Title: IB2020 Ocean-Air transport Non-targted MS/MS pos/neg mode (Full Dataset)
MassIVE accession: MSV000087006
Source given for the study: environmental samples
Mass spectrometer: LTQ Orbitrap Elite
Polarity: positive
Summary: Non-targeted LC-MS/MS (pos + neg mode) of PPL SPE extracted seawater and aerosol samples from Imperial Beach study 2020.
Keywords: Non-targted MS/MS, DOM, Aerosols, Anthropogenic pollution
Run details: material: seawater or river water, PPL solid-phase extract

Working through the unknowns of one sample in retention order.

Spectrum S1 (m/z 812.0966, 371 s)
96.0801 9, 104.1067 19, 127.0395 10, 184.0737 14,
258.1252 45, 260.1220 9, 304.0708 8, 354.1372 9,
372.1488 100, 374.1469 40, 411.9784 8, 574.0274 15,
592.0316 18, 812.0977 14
Small ions: 104.1067 C5H14NO+, 96.0801 C6H10N+. Often a marker: 104.1067 (choline); isomers are possible.

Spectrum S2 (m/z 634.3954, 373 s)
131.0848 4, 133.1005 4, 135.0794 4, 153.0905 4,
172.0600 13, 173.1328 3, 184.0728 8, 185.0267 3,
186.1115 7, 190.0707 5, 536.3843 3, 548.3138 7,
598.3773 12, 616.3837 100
Likely formula C35H55NO9 ([M+H]+, ion C35H56NO9+).
Annotated peaks: 133.1005 C10H13+; 172.0600 C7H10NO4+; 186.1115 C9H16NO3+; 190.0707 C7H12NO5+; 616.3837 C35H54NO8+ loss of H2O

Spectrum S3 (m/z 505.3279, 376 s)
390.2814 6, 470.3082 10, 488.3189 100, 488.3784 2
Tentative composition C28H45N2O6+. A better scan would help confirm this. Some main peaks are unassigned, so the spectrum may be mixed.

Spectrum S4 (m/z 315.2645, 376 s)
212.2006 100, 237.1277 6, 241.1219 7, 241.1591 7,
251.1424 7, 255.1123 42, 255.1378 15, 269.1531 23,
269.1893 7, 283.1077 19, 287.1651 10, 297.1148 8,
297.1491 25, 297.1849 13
Tentative composition C17H35N2O3+. A better scan would help confirm this.

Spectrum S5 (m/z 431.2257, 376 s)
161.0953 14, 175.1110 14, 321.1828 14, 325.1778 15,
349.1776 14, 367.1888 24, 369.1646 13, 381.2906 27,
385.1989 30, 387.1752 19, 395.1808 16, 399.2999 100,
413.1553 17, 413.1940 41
Tentative composition C19H36NaO9+. Another ion of the same compound would help confirm this.

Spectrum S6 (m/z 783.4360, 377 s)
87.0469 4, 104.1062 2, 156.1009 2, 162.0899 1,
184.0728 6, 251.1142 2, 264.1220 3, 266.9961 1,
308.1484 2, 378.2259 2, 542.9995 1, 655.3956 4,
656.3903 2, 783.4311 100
Small ions: 104.1062 C5H14NO+. Often a marker: 104.1062 (choline); isomers are possible.

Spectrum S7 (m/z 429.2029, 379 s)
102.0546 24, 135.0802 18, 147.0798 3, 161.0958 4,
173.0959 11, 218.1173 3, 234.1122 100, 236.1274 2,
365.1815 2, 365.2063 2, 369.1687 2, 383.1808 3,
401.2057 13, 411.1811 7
Likely formula C23H28N2O6 ([M+H]+, ion C23H29N2O6+).
Chance of each structure for C23H28N2O6 [M+H]+: CC(C)(c1ccc(OCC(O)CNC=O)cc1)c1ccc(OCC2CNC(=O)O2)cc1 (in silico): 15%; something else: 85%
Annotated peaks: 102.0546 C4H8NO2+; 135.0802 C9H11O+; 173.0959 C12H13O+; 234.1122 C13H16NO3+ loss of C10H13NO3; 401.2057 C22H29N2O5+ loss of CO

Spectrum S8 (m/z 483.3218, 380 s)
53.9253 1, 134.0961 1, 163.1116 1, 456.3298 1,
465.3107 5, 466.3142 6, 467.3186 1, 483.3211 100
Tentative composition C29H43N2O4+.

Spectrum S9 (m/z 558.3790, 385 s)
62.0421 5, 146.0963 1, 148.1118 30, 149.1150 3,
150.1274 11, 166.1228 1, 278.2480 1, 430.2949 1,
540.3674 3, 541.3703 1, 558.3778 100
Tentative composition C33H52NO6+. Another ion of the same compound would help confirm this.
Annotated peaks: 148.1118 C10H14N+; 150.1274 C10H16N+; 540.3674 C33H50NO5+ loss of H2O; 558.3778 precursor

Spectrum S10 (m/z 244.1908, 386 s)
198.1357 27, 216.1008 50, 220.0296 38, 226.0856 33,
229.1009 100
The ion is C13H26NO3+. A better scan would help confirm this.

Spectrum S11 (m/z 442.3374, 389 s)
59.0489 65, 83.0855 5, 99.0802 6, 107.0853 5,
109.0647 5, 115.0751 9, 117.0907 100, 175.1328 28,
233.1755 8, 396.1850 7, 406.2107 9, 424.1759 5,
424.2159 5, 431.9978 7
Likely PPG (7), CC(O)COC(C)COC(C)COC(C)COC(C)COC(C)COC(C)CO (C21H44O8, [M+NH4]+). Likely class: Organooxygen compounds.
Chance of each structure for C21H44O8 [M+NH4]+: PPG (7), CC(O)COC(C)COC(C)COC(C)COC(C)COC(C)COC(C)CO: 80%; CC(O)COCC(C)OCC(C)OCC(C)OCC(C)OCC(C)OCC(C)O: 3%; something else: 17%
Annotated peaks: 59.0489 C3H7O+; 83.0855 C6H11+; 99.0802 C6H11O+; 107.0853 C8H11+; 109.0647 C7H9O+; 115.0751 C6H11O2+; 117.0907 C6H13O2+; 175.1328 C9H19O3+

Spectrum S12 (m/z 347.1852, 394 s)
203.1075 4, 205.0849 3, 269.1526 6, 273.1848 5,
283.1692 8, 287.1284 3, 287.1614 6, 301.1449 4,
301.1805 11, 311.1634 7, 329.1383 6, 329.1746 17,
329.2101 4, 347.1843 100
Likely formula C20H26O5 ([M+H]+, ion C20H27O5+).
Annotated peaks: 205.0849 C12H13O3+ loss of C8H14O2; 269.1526 C18H21O2+ loss of C2H6O3; 273.1848 C18H25O2+ loss of C2H2O3; 283.1692 C19H23O2+ loss of CH2O2 + H2O; 311.1634 C20H23O3+ loss of 2 H2O; 329.1746 C20H25O4+ loss of H2O; 347.1843 precursor

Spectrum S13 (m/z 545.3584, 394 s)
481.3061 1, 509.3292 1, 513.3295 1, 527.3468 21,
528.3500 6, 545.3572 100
Tentative composition C31H49N2O6+.
Annotated peaks: 513.3295 C30H45N2O5+ loss of CH4O; 527.3468 C31H47N2O5+ loss of H2O; 545.3572 precursor

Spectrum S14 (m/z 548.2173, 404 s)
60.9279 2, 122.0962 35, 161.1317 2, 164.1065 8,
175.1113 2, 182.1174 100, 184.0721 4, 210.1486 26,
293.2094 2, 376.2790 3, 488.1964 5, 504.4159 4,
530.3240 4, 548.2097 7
Small ions: 164.1065 C10H14NO+, 122.0962 C8H12N+. Formula candidates: C20H38NO16+ (score 0.16, explains 73%).

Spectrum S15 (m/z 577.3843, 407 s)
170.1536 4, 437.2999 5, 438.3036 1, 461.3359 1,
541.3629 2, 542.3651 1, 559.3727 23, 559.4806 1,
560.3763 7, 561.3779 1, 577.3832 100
Tentative composition C32H53N2O7+.
Annotated peaks: 170.1536 C10H20NO+; 437.2999 C24H41N2O5+ loss of C8H12O2; 461.3359 C27H45N2O4+ loss of C5H8O3; 541.3629 C32H49N2O5+ loss of 2 H2O; 559.3727 C32H51N2O6+ loss of H2O; 577.3832 precursor

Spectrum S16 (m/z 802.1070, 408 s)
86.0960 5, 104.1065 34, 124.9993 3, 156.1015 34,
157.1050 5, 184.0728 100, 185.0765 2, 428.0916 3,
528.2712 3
Small ions: 156.1015 C8H14NO2+, 104.1065 C5H14NO+, 86.0960 C5H12N+. Often a marker: 104.1065 (choline); isomers are possible.

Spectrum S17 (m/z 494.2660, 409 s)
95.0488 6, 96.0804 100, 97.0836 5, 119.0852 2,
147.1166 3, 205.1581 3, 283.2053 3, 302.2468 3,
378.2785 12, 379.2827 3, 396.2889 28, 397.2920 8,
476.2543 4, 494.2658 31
Mass differences fit H3PO4 to 396.2889. Small ions: 96.0804 C6H10N+, 95.0488 C6H7O+.

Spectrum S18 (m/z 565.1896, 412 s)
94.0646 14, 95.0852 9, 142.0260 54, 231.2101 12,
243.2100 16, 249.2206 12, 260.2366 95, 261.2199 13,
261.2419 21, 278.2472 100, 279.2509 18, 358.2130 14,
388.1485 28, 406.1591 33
Small ions: 95.0852 C7H11+, 94.0646 C6H8N+.

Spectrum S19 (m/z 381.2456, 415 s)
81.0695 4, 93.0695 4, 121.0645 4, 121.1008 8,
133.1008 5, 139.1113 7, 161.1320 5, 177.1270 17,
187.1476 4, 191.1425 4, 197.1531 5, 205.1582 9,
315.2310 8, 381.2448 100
Formula candidates: C22H37O3S+ (score 0.66, explains 100%). Under C22H37O3S+: assigned ions: 315.2310 C21H31O2+, 205.1582 C14H21O+, 197.1531 C12H21O2+, 191.1425 C13H19O+, 187.1476 C14H19+, 177.1270 C12H17O+, 161.1320 C12H17+, 139.1113 C9H15O+, 133.1008 C10H13+, 121.1008 C9H13+, 121.0645 C8H9O+, 93.0695 C7H9+, 81.0695 C6H9+.

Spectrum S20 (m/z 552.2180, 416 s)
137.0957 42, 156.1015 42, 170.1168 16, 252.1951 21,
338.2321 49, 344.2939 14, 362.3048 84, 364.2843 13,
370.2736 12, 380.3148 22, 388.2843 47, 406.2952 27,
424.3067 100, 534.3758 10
Small ions: 170.1168 C9H16NO2+, 156.1015 C8H14NO2+, 137.0957 C9H13O+.

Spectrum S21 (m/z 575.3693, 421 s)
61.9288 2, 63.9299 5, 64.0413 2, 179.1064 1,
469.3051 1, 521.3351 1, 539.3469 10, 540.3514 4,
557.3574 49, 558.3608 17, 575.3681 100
Tentative composition C32H51N2O7+.
Annotated peaks: 539.3469 C32H47N2O5+ loss of 2 H2O; 557.3574 C32H49N2O6+ loss of H2O; 575.3681 precursor

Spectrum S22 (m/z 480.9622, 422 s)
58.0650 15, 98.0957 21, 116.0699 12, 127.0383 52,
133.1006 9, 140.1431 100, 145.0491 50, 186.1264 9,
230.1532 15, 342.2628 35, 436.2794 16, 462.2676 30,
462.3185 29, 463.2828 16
Small ions: 145.0491 C6H9O4+, 140.1431 C9H18N+, 133.1006 C10H13+, 127.0383 C6H7O3+, 116.0699 C5H10NO2+, 98.0957 C6H12N+, 58.0650 C3H8N+.

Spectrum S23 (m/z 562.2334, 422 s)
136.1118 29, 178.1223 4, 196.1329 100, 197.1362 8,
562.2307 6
Small ions: 136.1118 C9H14N+. Formula candidates: C21H40NO16+ (score 0.48, explains 82%); C34H32N3O5+ (score 0.41, explains 82%).

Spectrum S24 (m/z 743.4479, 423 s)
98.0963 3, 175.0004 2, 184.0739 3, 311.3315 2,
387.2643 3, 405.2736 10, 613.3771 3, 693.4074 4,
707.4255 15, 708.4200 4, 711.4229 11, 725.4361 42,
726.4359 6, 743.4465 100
Mass differences fit H2O to 725.4361, 2 H2O to 707.4255. Small ions: 98.0963 C6H12N+.

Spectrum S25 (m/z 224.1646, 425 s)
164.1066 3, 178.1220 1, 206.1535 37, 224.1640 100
Likely formula C13H21NO2 ([M+H]+, ion C13H22NO2+).
Annotated peaks: 164.1066 C10H14NO+ loss of C3H8O; 206.1535 C13H20NO+ loss of H2O; 224.1640 precursor

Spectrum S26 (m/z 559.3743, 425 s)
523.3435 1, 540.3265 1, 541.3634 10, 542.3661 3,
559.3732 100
Tentative composition C32H51N2O6+.
Chance of each structure for C32H50N2O6 [M+H]+: CC1CC(C)CC(C)C(O)C(C#N)=CC=CCC(C2CCCC2C(=O)N2CCOCC2)OC(=O)CC(O)C(C)C1: 12%; CC1(C)CC(C(CC(=O)O)NC(=O)CON=C2C=C3CCC4C(CCC5(C)C4CCC5(C)O)C3(C)CC2)CCO1: 4%; something else: 84%
Annotated peaks: 541.3634 C32H49N2O5+ loss of H2O; 559.3732 precursor

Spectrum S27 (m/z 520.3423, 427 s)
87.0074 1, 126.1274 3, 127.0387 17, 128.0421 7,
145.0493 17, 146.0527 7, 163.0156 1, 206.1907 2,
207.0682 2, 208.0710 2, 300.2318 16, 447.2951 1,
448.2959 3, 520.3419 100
Small ions: 145.0493 C6H9O4+, 127.0387 C6H7O3+, 126.1274 C8H16N+.

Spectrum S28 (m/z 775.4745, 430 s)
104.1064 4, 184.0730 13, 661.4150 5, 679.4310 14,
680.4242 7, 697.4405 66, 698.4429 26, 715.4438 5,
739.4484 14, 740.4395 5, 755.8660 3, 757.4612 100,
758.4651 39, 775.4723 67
Tentative composition C42H67N2O11+. Another ion of the same compound would help confirm this.
Annotated peaks: 184.0730 C9H12O4+•; 679.4310 C40H59N2O7+ loss of C2H8O4; 697.4405 C40H61N2O8+ loss of C2H6O3; 739.4484 C42H63N2O9+ loss of 2 H2O; 757.4612 C42H65N2O10+ loss of H2O; 775.4723 precursor

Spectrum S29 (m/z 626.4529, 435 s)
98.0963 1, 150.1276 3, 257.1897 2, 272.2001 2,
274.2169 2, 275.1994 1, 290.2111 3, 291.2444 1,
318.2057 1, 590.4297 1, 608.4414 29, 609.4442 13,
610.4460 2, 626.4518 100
Tentative composition C37H60N3O5+.
Annotated peaks: 150.1276 C10H16N+; 257.1897 C18H25O+; 272.2001 C18H26NO+; 275.1994 C18H27O2+; 290.2111 C18H28NO2+; 318.2057 C19H28NO3+; 590.4297 C37H56N3O3+ loss of 2 H2O; 608.4414 C37H58N3O4+ loss of H2O; 626.4518 precursor
